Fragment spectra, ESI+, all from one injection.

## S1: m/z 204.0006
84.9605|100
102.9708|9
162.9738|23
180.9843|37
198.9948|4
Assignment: Reads as inorganic or metal-containing ion. Confidence 0.80. Eluted at 3.0 min.

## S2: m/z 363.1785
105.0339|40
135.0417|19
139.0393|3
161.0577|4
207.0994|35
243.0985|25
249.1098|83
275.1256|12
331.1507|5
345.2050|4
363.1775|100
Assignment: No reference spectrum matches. No confident formula. Eluted at 3.0 min.

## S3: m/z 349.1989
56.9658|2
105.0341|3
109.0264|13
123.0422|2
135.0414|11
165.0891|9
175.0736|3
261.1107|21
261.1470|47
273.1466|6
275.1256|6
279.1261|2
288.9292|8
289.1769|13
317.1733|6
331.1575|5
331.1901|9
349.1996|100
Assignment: Best ion formula, uncertain: C18H30NaO5+. Confidence 0.76. Eluted at 3.0 min.
Peak formulas, by exact mass: 105.0341 C7H5O+ | 109.0264 C4H6NaO2+ | 123.0422 C5H8NaO2+ | 135.0414 C6H8NaO2+ | 165.0891 C8H14NaO2+ (loss of C10H16O3) | 175.0736 C9H12NaO2+ (loss of C9H18O3) | 261.1107 C13H18NaO4+ (loss of C5H12O) | 261.1470 C14H22NaO3+ (loss of C4H8O2) | 273.1466 C15H22NaO3+ (loss of C3H8O2) | 275.1256 C14H20NaO4+ (loss of C4H10O) | 317.1733 C17H26NaO4+ (loss of CH4O) | 331.1901 C18H28NaO4+ (loss of H2O) | 349.1996 C18H30NaO5+ (precursor)

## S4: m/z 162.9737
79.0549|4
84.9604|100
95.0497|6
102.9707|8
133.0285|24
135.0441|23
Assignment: Reads as calcium adduct ion (CaC3H7O3S+). Confidence 0.60. Eluted at 3.1 min.

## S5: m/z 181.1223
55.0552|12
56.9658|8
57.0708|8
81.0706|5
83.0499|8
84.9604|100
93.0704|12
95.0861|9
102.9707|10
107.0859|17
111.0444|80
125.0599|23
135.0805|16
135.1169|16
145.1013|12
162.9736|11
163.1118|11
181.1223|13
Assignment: Likely formula C11H16O2 ([M+H]+, ion C11H17O2+). Confidence 0.81. Eluted at 3.1 min.
Peak formulas, by exact mass: 55.0552 C4H7+ (loss of C7H10O2) | 57.0708 C4H9+ (loss of C7H8O2) | 81.0706 C6H9+ (loss of C5H8O2) | 83.0499 C5H7O+ (loss of C6H10O) | 93.0704 C7H9+ (loss of C4H8O2) | 95.0861 C7H11+ (loss of C4H6O2) | 107.0859 C8H11+ (loss of C3H6O2) | 111.0444 C6H7O2+ (loss of C5H10) | 125.0599 C7H9O2+ (loss of C4H8) | 135.0805 C9H11O+ (loss of C2H6O) | 135.1169 C10H15+ (loss of CH2O2) | 145.1013 C11H13+ (loss of 2 H2O) | 163.1118 C11H15O+ (loss of H2O) | 181.1223 C11H17O2+ (precursor)

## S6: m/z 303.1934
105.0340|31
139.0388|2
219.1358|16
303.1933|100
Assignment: Likely formula C17H28O3 ([M+Na]+, ion C17H28NaO3+). Confidence 0.71. Eluted at 3.1 min.
Chance of each structure for C17H28O3 [M+Na]+: CC(=O)C=CCC(C)(O)C=CC(CCC(C)=O)C(C)C, p=11% | not listed, p=89%
Peak formulas, by exact mass: 105.0340 C7H5O+ (loss of C10H23NaO2) | 139.0388 C7H7O3+ (loss of C10H21Na) | 219.1358 C12H20NaO2+ (loss of C5H8O) | 303.1933 C17H28NaO3+ (precursor)

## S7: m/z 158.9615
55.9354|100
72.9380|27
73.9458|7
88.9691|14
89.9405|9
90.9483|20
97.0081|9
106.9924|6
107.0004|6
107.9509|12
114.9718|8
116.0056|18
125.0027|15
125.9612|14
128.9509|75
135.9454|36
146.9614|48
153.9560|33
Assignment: Reads as inorganic or metal-containing ion. Confidence 0.80. Eluted at 3.3 min.

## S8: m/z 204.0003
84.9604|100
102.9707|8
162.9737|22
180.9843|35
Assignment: Reads as inorganic or metal-containing ion. Confidence 0.80. Eluted at 3.4 min.

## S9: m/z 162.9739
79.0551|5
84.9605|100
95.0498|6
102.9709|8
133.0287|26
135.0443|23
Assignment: Reads as calcium adduct ion (CaC3H7O3S+). Confidence 0.60. Eluted at 3.5 min.

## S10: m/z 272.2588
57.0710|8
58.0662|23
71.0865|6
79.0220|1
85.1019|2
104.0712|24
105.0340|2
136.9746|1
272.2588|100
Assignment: Likely 2-(Dodecyldimethylammonio)acetate, CCCCCCCCCCCC[N+](C)(C)CC(=O)[O-] or a close isomer (C16H33NO2, [M+H]+). Class: Carboxylic acids and derivatives. Confidence 0.82. Eluted at 3.6 min.
Chance of each structure for C16H33NO2 [M+H]+: 2-(Dodecyldimethylammonio)acetate, CCCCCCCCCCCC[N+](C)(C)CC(=O)[O-], p=82% | not listed, p=18%
Peak formulas, by exact mass: 57.0710 C4H9+ | 58.0662 C3H8N+ | 71.0865 C5H11+ | 85.1019 C6H13+ (loss of C10H21NO2) | 104.0712 C4H10NO2+ (loss of C12H24) | 272.2588 C16H34NO2+ (precursor)

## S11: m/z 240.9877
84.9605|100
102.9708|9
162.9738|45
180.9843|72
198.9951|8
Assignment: Reads as inorganic or metal-containing ion. Confidence 0.80. Eluted at 3.7 min.

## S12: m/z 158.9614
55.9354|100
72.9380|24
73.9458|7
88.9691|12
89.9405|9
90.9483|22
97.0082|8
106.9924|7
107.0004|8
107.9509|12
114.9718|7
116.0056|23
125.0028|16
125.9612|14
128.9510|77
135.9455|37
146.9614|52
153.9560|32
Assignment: Reads as inorganic or metal-containing ion. Confidence 0.80. Eluted at 3.7 min.

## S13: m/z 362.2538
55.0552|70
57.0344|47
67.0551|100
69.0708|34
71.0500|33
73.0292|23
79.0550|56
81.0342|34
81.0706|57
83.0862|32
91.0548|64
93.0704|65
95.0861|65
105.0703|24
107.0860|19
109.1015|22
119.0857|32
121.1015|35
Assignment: Likely formula C18H32O6 ([M+NH4]+, ion C18H36NO6+). Confidence 0.79. Eluted at 3.8 min.
Peak formulas, by exact mass: 55.0552 C4H7+ | 57.0344 C3H5O+ | 67.0551 C5H7+ | 69.0708 C5H9+ | 71.0500 C4H7O+ | 73.0292 C3H5O2+ | 79.0550 C6H7+ | 81.0342 C5H5O+ | 81.0706 C6H9+ | 83.0862 C6H11+ | 91.0548 C7H7+ | 93.0704 C7H9+ | 95.0861 C7H11+ | 105.0703 C8H9+ | 107.0860 C8H11+ | 109.1015 C8H13+ | 119.0857 C9H11+ | 121.1015 C9H13+

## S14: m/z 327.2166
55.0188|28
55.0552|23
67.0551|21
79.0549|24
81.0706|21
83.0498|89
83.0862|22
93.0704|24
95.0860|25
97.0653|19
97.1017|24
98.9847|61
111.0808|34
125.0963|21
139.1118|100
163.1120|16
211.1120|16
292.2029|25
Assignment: Best ion formula, uncertain: C18H31O5+. Confidence 0.84. Eluted at 3.9 min.
Peak formulas, by exact mass: 55.0188 C3H3O+ | 55.0552 C4H7+ | 67.0551 C5H7+ | 79.0549 C6H7+ | 81.0706 C6H9+ | 83.0498 C5H7O+ | 83.0862 C6H11+ | 93.0704 C7H9+ | 95.0860 C7H11+ | 97.0653 C6H9O+ | 97.1017 C7H13+ | 111.0808 C7H11O+ | 125.0963 C8H13O+ | 139.1118 C9H15O+ (loss of C9H16O4) | 163.1120 C11H15O+ (loss of C7H16O4) | 211.1120 C15H15O+ (loss of C3H16O4) | 292.2029 C18H28O3+•

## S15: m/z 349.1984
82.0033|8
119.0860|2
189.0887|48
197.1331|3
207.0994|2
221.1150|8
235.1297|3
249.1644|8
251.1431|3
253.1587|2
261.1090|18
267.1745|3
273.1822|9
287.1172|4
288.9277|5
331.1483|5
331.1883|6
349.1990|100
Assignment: Likely formula C18H30O5 ([M+Na]+, ion C18H30NaO5+). A better scan would help confirm this. Confidence 0.85. Eluted at 3.9 min.
Peak formulas, by exact mass: 119.0860 C9H11+ | 189.0887 C10H14NaO2+ (loss of C8H16O3) | 197.1331 C15H17+ (loss of C3H13NaO5) | 207.0994 C10H16NaO3+ (loss of C8H14O2) | 221.1150 C11H18NaO3+ (loss of C7H12O2) | 253.1587 C18H21O+ (loss of H9NaO4) | 273.1822 C16H26NaO2+ (loss of C2H4O3) | 331.1883 C18H28NaO4+ (loss of H2O) | 349.1990 C18H30NaO5+ (precursor)

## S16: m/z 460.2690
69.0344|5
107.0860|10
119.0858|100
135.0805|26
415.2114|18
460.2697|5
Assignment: Best ion formula, uncertain: C26H38NO6+. A better scan would help confirm this. Confidence 0.78. Eluted at 3.9 min.
Peak formulas, by exact mass: 69.0344 C4H5O+ | 107.0860 C8H11+ | 119.0858 C9H11+ | 135.0805 C9H11O+ | 415.2114 C24H31O6+ (loss of C2H7N) | 460.2697 C26H38NO6+ (precursor)

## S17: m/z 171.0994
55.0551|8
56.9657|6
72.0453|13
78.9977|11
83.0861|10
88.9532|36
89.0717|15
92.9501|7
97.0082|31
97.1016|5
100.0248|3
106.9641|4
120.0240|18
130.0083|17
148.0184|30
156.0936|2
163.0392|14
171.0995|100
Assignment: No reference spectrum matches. No confident formula. Eluted at 4.0 min.

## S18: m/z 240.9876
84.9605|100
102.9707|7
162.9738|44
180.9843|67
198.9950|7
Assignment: Reads as inorganic or metal-containing ion. Confidence 0.80. Eluted at 4.1 min.

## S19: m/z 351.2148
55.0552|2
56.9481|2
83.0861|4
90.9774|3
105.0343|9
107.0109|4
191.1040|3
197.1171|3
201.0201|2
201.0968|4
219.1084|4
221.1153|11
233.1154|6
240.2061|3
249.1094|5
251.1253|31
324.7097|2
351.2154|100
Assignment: Best ion formula, uncertain: C18H32NaO5+. A better scan would help confirm this. Confidence 0.69. Eluted at 4.1 min.
Peak formulas, by exact mass: 55.0552 C4H7+ | 83.0861 C6H11+ | 105.0343 C7H5O+ | 107.0109 C4H4NaO2+ | 191.1040 C10H16NaO2+ (loss of C8H16O3) | 197.1171 C11H17O3+ (loss of C7H15NaO2) | 221.1153 C11H18NaO3+ (loss of C7H14O2) | 233.1154 C12H18NaO3+ (loss of C6H14O2) | 249.1094 C12H18NaO4+ (loss of C6H14O) | 251.1253 C12H20NaO4+ (loss of C6H12O) | 351.2154 C18H32NaO5+ (precursor)

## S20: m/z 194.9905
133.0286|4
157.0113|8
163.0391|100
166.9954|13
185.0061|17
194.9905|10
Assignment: Reads as calcium adduct ion (CaC6H7N2OS+). Confidence 0.76. Eluted at 4.1 min.

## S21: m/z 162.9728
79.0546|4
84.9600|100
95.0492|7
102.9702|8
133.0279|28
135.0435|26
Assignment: Reads as calcium adduct ion (CaC3H7O3S+). Confidence 0.60. Eluted at 4.2 min.

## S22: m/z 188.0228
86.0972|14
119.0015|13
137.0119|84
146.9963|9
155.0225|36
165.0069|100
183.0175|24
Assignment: Reads as calcium adduct ion (CaC5H10NO4+). Confidence 0.95. Eluted at 4.5 min.

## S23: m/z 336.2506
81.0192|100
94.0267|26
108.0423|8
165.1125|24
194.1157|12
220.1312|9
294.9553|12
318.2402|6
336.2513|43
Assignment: Likely formula C18H35NO3 ([M+Na]+, ion C18H35NNaO3+). Confidence 0.82. Eluted at 4.6 min.
Peak formulas, by exact mass: 94.0267 C3H5NNaO+ | 108.0423 C4H7NNaO+ | 194.1157 C9H17NNaO2+ (loss of C9H18O) | 220.1312 C11H19NNaO2+ (loss of C7H16O) | 318.2402 C18H33NNaO2+ (loss of H2O) | 336.2513 C18H35NNaO3+ (precursor)

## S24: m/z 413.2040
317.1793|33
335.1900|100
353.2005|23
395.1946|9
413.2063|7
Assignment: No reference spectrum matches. Ranked ion formulas (unconfirmed): C19H33N4O2S2+ (81% of fragment height). Eluted at 4.6 min.

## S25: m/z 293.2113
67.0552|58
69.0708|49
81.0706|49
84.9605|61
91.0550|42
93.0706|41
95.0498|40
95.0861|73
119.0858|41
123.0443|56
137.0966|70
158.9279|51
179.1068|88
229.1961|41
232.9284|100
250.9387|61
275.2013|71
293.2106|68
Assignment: Composition C18H29O3+; not identified further. Confidence 0.99. Eluted at 4.6 min.
Peak formulas, by exact mass: 67.0552 C5H7+ | 69.0708 C5H9+ | 81.0706 C6H9+ | 91.0550 C7H7+ | 93.0706 C7H9+ | 95.0498 C6H7O+ (loss of C12H22O2) | 95.0861 C7H11+ (loss of C11H18O3) | 119.0858 C9H11+ (loss of C9H18O3) | 123.0443 C7H7O2+ (loss of C11H22O) | 137.0966 C9H13O+ (loss of C9H16O2) | 179.1068 C11H15O2+ (loss of C7H14O) | 229.1961 C17H25+ (loss of CH2O2 + H2O) | 275.2013 C18H27O2+ (loss of H2O) | 293.2106 C18H29O3+ (precursor)

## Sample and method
Source: Croton meridionalis
Instrument: Q Exactive
Method: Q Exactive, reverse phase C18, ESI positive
Extract: ethyl acetate (100%)
Material: leaves
Study: sdiv ecometabolomics toydataset
MassIVE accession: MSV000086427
